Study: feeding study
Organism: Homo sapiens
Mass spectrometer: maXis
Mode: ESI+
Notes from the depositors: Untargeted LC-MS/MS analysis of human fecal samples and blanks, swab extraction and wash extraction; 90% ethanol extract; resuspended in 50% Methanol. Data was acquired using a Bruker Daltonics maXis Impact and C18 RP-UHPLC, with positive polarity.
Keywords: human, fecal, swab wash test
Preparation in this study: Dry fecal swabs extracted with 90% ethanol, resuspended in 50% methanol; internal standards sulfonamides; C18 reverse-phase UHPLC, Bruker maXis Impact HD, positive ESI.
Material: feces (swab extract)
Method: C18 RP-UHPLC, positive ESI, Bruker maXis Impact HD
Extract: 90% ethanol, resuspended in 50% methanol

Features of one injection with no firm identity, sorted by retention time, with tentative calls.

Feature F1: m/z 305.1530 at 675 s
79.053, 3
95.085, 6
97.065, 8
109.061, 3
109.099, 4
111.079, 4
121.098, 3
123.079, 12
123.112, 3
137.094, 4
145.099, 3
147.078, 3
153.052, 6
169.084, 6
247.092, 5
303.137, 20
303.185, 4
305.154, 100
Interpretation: Low-mass fragments fit 97.065 C6H9O+, 95.085 C7H11+. No confident formula. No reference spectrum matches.

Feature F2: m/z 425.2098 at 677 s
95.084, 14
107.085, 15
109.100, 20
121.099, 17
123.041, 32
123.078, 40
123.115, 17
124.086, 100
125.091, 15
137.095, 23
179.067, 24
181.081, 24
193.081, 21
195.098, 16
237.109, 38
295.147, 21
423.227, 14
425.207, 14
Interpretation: Low-mass fragments fit 124.086 C6H10N3+, 107.085 C8H11+. No confident formula. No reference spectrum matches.

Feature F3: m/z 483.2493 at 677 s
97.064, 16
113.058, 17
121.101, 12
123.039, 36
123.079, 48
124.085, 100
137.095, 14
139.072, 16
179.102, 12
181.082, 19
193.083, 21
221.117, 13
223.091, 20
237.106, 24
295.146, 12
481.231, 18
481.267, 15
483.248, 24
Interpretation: Low-mass fragments fit 121.101 C9H13+. No confident formula. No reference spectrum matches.

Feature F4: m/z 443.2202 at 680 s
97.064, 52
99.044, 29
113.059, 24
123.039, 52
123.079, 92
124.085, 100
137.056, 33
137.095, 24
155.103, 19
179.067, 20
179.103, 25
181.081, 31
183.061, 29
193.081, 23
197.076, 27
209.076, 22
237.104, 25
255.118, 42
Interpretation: Low-mass fragments fit 99.044 C5H7O2+. No confident formula. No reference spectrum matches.

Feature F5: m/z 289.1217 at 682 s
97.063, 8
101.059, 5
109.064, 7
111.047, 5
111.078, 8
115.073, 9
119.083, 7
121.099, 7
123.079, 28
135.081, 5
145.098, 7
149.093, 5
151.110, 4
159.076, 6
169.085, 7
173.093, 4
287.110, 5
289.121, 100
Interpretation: Low-mass fragments fit 159.076 C6H11N2O3+. No confident formula. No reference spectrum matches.

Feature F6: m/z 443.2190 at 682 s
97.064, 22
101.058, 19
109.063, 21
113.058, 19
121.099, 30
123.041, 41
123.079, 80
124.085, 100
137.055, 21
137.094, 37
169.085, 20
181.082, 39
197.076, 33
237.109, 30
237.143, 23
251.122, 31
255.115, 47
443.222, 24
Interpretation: No confident formula. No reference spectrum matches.

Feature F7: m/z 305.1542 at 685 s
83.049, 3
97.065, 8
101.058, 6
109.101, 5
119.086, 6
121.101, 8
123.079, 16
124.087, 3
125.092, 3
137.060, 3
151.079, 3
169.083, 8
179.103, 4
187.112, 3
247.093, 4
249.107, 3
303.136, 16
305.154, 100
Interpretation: Low-mass fragments fit 124.087 C6H10N3+, 121.101 C9H13+, 109.101 C8H13+, 97.065 C6H9O+, 83.049 C5H7O+. No confident formula. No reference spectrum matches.

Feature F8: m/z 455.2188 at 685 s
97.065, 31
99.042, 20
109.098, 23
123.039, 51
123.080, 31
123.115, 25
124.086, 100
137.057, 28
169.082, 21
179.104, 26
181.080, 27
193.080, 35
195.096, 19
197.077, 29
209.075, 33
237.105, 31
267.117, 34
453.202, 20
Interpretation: Low-mass fragments fit 123.080 C8H11O+, 97.065 C6H9O+. No confident formula. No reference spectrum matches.

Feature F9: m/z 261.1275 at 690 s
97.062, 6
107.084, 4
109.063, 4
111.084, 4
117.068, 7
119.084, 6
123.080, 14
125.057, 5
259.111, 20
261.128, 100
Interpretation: Tentative composition C19H17O+. A better scan would help confirm this.

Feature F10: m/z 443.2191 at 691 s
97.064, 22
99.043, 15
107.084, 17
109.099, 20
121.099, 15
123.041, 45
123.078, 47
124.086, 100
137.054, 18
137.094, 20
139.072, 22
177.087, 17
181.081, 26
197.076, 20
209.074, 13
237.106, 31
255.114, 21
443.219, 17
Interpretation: No confident formula. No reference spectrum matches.

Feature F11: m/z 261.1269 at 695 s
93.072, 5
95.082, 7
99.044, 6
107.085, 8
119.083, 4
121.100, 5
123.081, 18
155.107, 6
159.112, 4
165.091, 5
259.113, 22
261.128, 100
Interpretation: Low-mass fragments fit 155.107 C9H15O2+, 123.081 C8H11O+, 107.085 C8H11+, 99.044 C5H7O2+. No confident formula. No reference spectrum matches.

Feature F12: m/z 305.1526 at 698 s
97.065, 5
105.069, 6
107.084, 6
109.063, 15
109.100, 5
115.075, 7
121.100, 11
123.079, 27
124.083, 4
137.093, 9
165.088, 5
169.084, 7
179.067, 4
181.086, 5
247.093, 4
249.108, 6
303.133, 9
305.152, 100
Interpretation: Low-mass fragments fit 97.065 C6H9O+. No confident formula. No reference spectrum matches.

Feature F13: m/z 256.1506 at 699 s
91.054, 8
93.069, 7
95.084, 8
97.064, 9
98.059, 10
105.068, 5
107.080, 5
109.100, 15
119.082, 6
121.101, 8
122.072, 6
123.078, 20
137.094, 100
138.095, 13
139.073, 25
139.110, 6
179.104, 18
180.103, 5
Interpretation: No confident formula. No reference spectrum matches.

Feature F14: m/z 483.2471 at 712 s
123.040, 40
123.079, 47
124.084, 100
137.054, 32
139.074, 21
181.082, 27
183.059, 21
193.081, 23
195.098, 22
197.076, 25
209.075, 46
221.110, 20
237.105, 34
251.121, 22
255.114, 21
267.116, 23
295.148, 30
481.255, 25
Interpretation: No confident formula. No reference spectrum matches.

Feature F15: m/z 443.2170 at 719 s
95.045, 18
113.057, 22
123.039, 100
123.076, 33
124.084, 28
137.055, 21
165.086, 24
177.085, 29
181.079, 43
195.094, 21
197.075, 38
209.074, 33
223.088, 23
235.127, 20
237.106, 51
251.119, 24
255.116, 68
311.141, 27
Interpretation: Tentative composition C24H31N2O6+. The call may need more than this one scan.
